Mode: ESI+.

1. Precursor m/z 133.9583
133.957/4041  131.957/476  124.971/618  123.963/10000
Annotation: Reads as inorganic or metal-containing ion. RT 10.3 min.

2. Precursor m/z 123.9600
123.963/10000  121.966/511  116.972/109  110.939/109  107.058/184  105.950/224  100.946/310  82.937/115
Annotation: Reads as inorganic or metal-containing ion. RT 10.4 min.

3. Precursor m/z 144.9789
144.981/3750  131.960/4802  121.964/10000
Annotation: Reads as inorganic or metal-containing ion. RT 10.4 min.

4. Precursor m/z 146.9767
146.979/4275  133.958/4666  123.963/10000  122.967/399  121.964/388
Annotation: Reads as inorganic or metal-containing ion. RT 10.4 min.

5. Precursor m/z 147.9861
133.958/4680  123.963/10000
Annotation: Reads as inorganic or metal-containing ion. RT 10.3 min.

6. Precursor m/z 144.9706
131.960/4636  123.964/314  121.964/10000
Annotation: Reads as inorganic or metal-containing ion. RT 10.3 min.

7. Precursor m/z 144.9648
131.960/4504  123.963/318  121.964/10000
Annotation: Reads as inorganic or metal-containing ion. RT 10.3 min.

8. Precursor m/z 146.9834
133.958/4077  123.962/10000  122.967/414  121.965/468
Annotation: Reads as inorganic or metal-containing ion. RT 10.3 min.

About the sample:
Source: Homo sapiens
MS platform: maXis
Preparation in this study: Dry fecal swabs extracted in 90% ethanol, resuspended in 50% methanol; reverse-phase C18 LC, positive electrospray, qTOF (maXis).
Study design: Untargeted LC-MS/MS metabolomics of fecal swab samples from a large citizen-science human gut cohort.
Clinical group: healthy
Extract: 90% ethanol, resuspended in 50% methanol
Material: feces
Study: AmericanGut3K dataset
Tags: Fecal
